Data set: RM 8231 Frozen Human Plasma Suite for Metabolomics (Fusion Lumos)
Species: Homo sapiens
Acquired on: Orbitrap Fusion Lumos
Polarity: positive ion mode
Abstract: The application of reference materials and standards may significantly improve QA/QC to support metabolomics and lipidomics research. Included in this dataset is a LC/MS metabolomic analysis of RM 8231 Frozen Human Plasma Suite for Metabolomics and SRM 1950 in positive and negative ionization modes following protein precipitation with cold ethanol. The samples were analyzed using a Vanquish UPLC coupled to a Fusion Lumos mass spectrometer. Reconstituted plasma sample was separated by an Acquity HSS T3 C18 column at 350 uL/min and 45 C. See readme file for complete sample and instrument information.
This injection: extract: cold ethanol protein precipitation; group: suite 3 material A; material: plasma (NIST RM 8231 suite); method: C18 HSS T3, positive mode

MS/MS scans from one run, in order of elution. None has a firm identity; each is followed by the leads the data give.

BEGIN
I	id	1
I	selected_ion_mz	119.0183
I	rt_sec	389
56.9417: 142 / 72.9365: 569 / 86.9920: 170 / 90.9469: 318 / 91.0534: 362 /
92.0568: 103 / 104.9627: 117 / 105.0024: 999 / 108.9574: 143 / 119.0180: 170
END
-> Likely magnesium adduct ion: MgC2H7O4+. Confidence 0.87.

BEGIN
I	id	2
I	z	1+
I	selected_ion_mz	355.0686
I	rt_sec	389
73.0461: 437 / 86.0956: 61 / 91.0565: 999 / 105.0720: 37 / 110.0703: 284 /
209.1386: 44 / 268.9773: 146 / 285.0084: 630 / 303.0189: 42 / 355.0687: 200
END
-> Reads as siloxane background ion. Confidence 0.95.

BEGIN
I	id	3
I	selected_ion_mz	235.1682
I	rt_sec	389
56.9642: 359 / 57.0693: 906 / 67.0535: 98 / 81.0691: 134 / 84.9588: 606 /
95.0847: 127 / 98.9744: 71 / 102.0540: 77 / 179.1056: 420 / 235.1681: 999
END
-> [M+H]+ of C15H22O2; a weak lead is 3,5-Ditert-butyl-4-hydroxybenzaldehyde, CC(C)(C)c1cc(C=O)cc(C(C)(C)C)c1O or something close to it. Confidence 0.53.
Ranked candidates for C15H22O2 [M+H]+: 3,5-Ditert-butyl-4-hydroxybenzaldehyde, CC(C)(C)c1cc(C=O)cc(C(C)(C)C)c1O, p=0.36 | 3,5-Di-tert-butylsalicylaldehyde, CC(C)(C)c1cc(C=O)c(O)c(C(C)(C)C)c1, p=0.12 | something else, p=0.52
Peak formulas, by exact mass: 235.1681 = C15H23O2+ precursor | 179.1056 = C11H15O2+ loss of C4H8 | 95.0847 = C7H11+ | 81.0691 = C6H9+ | 67.0535 = C5H7+ | 57.0693 = C4H9+

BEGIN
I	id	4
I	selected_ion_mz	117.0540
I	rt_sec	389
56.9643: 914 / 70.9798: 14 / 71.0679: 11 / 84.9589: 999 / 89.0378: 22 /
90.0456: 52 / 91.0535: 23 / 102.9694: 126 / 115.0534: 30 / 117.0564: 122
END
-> Ion formula probably C5H9O3+. This spectrum alone may not be enough to confirm it. Some main peaks are unassigned, so the spectrum may be mixed.

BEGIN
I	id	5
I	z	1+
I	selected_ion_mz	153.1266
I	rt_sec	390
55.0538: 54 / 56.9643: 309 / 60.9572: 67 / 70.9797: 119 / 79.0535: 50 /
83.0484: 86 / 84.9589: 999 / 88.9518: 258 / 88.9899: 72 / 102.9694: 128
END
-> Ion C10H17O+, likely [M+H]+ of C10H16O; structure open. Some main peaks are unassigned, so the spectrum may be mixed.

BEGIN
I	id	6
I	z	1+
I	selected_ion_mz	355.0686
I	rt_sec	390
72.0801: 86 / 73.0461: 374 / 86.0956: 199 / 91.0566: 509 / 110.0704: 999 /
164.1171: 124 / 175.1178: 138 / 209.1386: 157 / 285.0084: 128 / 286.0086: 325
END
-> Reads as metal adduct ion. A better scan would help confirm this. Confidence 0.95.

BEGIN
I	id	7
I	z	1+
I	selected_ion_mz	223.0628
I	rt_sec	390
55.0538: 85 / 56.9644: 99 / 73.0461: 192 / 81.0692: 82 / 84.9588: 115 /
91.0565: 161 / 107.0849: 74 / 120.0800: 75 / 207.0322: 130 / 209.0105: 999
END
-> Low-mass fragments fit 120.0800 C8H10N+, 107.0849 C8H11+, 81.0692 C6H9+, 55.0538 C4H7+.

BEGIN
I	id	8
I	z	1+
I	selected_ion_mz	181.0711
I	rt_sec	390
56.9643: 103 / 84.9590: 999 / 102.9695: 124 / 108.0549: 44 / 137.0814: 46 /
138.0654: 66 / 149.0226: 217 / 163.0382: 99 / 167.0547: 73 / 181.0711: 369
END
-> The ion is C7H9N4O2+. A better scan would help confirm this. Some main peaks are unassigned, so the spectrum may be mixed.

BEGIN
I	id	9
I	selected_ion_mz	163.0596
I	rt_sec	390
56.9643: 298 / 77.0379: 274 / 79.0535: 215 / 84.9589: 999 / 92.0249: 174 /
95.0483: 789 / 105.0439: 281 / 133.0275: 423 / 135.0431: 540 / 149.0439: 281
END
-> Ion formula probably C6H11O5+.

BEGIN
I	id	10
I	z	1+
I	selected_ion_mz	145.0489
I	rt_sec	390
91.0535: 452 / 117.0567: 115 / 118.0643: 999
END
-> The ion is C6H9O4+. A better scan would help confirm this. Some main peaks are unassigned, so the spectrum may be mixed.

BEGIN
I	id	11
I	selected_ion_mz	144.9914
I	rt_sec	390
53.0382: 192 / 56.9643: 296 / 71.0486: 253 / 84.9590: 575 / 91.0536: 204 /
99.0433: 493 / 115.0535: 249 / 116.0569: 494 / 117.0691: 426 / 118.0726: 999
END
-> Unknown.

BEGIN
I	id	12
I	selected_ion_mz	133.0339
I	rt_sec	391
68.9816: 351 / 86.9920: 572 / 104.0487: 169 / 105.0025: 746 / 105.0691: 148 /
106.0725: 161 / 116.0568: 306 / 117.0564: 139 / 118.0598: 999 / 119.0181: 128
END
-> Likely magnesium adduct ion: MgC3H9O4+. Confidence 0.69.

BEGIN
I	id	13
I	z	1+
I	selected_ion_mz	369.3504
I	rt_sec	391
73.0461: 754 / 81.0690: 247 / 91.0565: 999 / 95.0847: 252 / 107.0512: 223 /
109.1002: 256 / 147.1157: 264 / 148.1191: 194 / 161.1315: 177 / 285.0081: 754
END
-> The ion is C27H45+. A better scan would help confirm this. Some main peaks are unassigned, so the spectrum may be mixed.

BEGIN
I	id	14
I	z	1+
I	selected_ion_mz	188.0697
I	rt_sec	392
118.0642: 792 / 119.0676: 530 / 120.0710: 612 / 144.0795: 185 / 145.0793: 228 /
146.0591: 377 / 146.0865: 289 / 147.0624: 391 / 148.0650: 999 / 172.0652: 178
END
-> The ion is C11H10NO2+. Some main peaks are unassigned, so the spectrum may be mixed.

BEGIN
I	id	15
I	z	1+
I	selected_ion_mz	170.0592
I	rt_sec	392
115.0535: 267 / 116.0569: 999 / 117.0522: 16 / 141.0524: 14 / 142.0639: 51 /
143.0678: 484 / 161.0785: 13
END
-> Ion formula probably C11H8NO+. Some main peaks are unassigned, so the spectrum may be mixed.

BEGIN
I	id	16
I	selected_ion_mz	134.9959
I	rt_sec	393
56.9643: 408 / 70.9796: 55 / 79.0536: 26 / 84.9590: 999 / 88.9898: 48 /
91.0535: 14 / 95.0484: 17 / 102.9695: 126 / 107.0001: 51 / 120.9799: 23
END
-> Likely calcium adduct ion: CaC2H7O4+. Confidence 0.78.

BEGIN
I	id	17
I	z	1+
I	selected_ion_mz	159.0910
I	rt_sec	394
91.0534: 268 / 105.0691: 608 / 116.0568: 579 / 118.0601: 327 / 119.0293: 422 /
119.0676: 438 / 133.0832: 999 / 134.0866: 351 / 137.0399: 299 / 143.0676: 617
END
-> The ion is C10H11N2+. A better scan would help confirm this. Some main peaks are unassigned, so the spectrum may be mixed.

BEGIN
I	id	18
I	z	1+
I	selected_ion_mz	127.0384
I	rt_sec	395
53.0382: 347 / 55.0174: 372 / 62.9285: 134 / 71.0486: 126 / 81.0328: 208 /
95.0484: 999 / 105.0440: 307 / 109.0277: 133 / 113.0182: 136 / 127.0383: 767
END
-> The ion is C6H7O3+.

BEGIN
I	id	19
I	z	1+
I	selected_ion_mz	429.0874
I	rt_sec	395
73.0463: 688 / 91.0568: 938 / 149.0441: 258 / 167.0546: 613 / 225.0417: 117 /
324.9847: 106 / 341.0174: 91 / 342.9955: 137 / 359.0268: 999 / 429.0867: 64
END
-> Reads as siloxane background ion. Confidence 0.95.

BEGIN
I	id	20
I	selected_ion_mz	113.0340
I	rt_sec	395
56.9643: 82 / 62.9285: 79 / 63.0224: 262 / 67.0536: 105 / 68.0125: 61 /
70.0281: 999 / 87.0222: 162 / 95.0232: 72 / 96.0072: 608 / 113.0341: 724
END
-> Tentatively Uracil, O=c1cc[nH]c(=O)[nH]1 (C4H4N2O2, [M+H]+). Class: Diazines. Confidence 0.59.
Ranked candidates for C4H4N2O2 [M+H]+: Uracil, O=c1cc[nH]c(=O)[nH]1, p=0.59 | something else, p=0.41
Peak formulas, by exact mass: 113.0341 = C4H5N2O2+ precursor | 96.0072 = C4H2NO2+ loss of NH3 | 95.0232 = C4H3N2O+ loss of H2O | 70.0281 = C3H4NO+ loss of HNCO | 68.0125 = C3H2NO+ loss of CH3NO

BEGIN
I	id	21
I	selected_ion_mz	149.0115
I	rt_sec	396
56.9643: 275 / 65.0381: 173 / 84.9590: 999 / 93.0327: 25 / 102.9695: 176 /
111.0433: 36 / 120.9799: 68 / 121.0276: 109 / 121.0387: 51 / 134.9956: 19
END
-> Likely calcium adduct ion: CaC3H9O4+. A better scan would help confirm this. Confidence 0.94.

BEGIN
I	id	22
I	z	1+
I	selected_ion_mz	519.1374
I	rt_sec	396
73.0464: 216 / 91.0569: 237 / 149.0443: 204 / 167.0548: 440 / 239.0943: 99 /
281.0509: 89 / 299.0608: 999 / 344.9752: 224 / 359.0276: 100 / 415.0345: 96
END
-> Reads as siloxane background ion. Confidence 0.95.

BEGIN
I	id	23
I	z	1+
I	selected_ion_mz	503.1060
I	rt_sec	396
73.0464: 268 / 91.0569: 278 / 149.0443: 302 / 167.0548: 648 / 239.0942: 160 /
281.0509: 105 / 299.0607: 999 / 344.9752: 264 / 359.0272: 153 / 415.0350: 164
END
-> Low-mass fragments fit 167.0548 C6H7N4O2+, 149.0443 C6H5N4O+.

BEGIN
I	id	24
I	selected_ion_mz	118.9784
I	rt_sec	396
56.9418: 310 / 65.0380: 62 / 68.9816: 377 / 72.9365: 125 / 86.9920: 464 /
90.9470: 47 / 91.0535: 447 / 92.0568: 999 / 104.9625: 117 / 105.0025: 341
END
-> Likely iron adduct ion: FeC2H7O2+. A better scan would help confirm this. Confidence 0.95.

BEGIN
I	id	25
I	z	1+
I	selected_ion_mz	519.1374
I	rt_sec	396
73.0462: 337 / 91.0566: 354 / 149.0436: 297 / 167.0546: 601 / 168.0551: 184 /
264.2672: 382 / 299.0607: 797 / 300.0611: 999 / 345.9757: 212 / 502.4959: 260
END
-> Reads as siloxane background ion. A better scan would help confirm this. Confidence 0.93.

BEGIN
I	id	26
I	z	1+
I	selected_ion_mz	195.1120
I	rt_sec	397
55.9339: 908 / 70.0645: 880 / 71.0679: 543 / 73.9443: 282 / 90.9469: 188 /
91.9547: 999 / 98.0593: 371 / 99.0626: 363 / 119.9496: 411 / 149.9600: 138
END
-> Ion C10H15N2O2+, likely [M+H]+ of C10H14N2O2; structure open. Some main peaks are unassigned, so the spectrum may be mixed.

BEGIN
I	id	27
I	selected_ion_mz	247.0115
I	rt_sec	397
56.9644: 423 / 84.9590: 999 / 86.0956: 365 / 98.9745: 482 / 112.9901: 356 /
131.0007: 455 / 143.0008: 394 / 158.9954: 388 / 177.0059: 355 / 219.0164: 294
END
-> Likely calcium adduct ion: CaC7H11O7+. Confidence 0.58.

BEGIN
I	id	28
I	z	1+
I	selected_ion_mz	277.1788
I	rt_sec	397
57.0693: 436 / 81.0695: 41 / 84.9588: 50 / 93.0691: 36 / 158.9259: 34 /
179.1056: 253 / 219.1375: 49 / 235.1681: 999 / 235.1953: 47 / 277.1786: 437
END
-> [M+H]+ of C17H24O3; a weak lead is (2,6-ditert-butyl-4-formylphenyl) acetate, CC(=O)Oc1c(C(C)(C)C)cc(C=O)cc1C(C)(C)C or something close to it. Confidence 0.50.
Ranked candidates for C17H24O3 [M+H]+: (2,6-ditert-butyl-4-formylphenyl) acetate, CC(=O)Oc1c(C(C)(C)C)cc(C=O)cc1C(C)(C)C, p=0.29 | (2,4-ditert-butyl-6-formylphenyl) acetate, CC(=O)Oc1c(C=O)cc(C(C)(C)C)cc1C(C)(C)C, p=0.05 | (3,6-ditert-butyl-2-formylphenyl) acetate, CC(=O)Oc1c(C(C)(C)C)ccc(C(C)(C)C)c1C=O, p=0.03 | CC(=O)OC=C1C=C(C(C)(C)C)C(=O)C(C(C)(C)C)=C1, p=0.03 | something else, p=0.60
Peak formulas, by exact mass: 277.1786 = C17H25O3+ precursor | 235.1681 = C15H23O2+ loss of C2H2O | 179.1056 = C11H15O2+ loss of C6H10O | 81.0695 = C6H9+ | 57.0693 = C4H9+

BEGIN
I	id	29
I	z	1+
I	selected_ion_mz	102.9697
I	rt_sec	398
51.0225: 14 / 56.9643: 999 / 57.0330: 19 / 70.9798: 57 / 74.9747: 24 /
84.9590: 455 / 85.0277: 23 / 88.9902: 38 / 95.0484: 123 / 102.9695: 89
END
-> Likely calcium adduct ion: CaCH3O3+. Confidence 0.91.

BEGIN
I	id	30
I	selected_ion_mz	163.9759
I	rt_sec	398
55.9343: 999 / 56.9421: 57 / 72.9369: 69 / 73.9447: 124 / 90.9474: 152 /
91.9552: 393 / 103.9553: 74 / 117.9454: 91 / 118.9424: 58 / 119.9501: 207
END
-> Reads as inorganic or metal-containing ion. Confidence 0.80.

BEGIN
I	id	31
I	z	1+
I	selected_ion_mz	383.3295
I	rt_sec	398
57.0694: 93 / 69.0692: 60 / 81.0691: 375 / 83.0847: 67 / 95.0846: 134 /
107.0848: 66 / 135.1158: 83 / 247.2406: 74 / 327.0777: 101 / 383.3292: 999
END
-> [M+H]+ of C27H42O; a weak lead is 3,5-cholestadien-7-one, CC(C)CCCC(C)C1CCC2C3C(=O)C=C4C=CCCC4(C)C3CCC12C or something close to it. Class: Steroids and steroid derivatives. Confidence 0.51.
Ranked candidates for C27H42O [M+H]+: 3,5-cholestadien-7-one, CC(C)CCCC(C)C1CCC2C3C(=O)C=C4C=CCCC4(C)C3CCC12C, p=0.41 | CC(C)CCCC(C)C1CCC2C3=CC=C4CC(=O)CCC4(C)C3CCC21C, p=0.20 | CC(C)CCCC(C)C1CCC2C3=CC(=O)C4CC=CCC4(C)C3CCC21C, p=0.06 | something else, p=0.33
Peak formulas, by exact mass: 383.3292 = C27H43O+ precursor | 247.2406 = C18H31+ | 135.1158 = C10H15+ | 107.0848 = C8H11+ | 95.0846 = C7H11+ | 83.0847 = C6H11+ | 81.0691 = C6H9+ | 69.0692 = C5H9+ | 57.0694 = C4H9+

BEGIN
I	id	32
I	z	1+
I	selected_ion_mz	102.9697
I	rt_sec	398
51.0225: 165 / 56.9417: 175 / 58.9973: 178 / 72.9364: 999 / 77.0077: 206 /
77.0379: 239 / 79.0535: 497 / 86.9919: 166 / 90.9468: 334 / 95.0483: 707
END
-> No confident match or formula.

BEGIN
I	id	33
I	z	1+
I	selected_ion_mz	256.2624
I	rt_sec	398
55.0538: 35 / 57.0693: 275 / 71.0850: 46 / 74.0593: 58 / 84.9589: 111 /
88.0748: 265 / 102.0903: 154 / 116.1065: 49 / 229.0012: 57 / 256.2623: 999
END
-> Likely Palmitamide, CCCCCCCCCCCCCCCC(N)=O or a close isomer (C16H33NO, [M+H]+). Class: Fatty Acyls. Confidence 0.77.
Ranked candidates for C16H33NO [M+H]+: Palmitamide, CCCCCCCCCCCCCCCC(N)=O, p=0.44 | something else, p=0.56
Peak formulas, by exact mass: 256.2623 = C16H34NO+ precursor | 116.1065 = C6H14NO+ | 102.0903 = C5H12NO+ | 88.0748 = C4H10NO+ | 74.0593 = C3H8NO+ | 71.0850 = C5H11+ | 57.0693 = C4H9+ | 55.0538 = C4H7+

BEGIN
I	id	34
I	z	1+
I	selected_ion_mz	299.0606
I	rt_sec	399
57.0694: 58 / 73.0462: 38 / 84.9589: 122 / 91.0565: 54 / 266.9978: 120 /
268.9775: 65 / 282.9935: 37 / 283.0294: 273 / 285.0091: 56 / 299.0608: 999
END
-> Low-mass fragments fit 57.0694 C4H9+.
